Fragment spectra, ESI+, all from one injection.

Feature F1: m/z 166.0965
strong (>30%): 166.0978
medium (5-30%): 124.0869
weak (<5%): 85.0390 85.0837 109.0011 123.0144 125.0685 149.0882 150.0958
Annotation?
Likely formula C8H11N3O ([M+H]+, ion C8H12N3O+). This scan alone may not settle the call. (p = 0.77). Eluted at 9.5 min.
Annotated peaks: 85.0390 C3H5N2O+ (loss of C5H7N); 124.0869 C6H10N3+ (loss of C2H2O); 166.0978 precursor

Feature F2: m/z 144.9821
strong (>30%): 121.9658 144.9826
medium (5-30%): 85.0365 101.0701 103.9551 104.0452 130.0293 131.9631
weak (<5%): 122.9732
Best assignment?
Likely inorganic or metal-containing ion. (p = 0.80). Eluted at 9.6 min.

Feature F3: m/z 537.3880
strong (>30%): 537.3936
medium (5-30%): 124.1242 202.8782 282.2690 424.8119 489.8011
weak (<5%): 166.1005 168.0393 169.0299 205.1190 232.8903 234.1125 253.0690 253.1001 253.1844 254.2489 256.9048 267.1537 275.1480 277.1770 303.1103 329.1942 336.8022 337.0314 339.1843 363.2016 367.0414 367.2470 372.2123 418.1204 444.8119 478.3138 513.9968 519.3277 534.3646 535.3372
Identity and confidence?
Losses from the precursor: C3H9N to 478.3138. Low-mass fragments fit 168.0393 C6H6N3O3+. Eluted at 9.7 min.

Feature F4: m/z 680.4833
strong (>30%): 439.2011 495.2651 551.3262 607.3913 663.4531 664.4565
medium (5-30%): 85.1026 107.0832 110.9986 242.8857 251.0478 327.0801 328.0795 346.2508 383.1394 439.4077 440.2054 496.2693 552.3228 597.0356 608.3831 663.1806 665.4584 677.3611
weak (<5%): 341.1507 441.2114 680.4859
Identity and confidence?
Ion formula probably C42H67NO4P+. (p = 0.74). Eluted at 9.8 min.
Annotated peaks: 383.1394 C22H24O4P+; 439.2011 C26H32O4P+; 495.2651 C30H40O4P+ (loss of C12H27N); 551.3262 C34H48O4P+ (loss of C8H19N); 552.3228 C33H47NO4P+ (loss of C9H20); 607.3913 C38H56O4P+ (loss of C4H11N); 608.3831 C37H55NO4P+ (loss of C5H12); 663.4531 C42H64O4P+ (loss of NH3); 680.4859 precursor

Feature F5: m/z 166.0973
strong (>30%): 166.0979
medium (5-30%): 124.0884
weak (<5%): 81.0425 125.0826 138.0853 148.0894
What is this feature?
Likely formula C8H11N3O ([M+H]+, ion C8H12N3O+). Eluted at 9.9 min.

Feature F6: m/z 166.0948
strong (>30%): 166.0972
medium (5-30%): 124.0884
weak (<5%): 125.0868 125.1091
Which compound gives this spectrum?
Likely formula C8H11N3O ([M+H]+, ion C8H12N3O+). Eluted at 9.9 min.

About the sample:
Species: Homo sapiens
Acquired on: maXis
Preparation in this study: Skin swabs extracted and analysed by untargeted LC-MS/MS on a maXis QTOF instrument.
Material: skin swab
Clinical group: healthy
Data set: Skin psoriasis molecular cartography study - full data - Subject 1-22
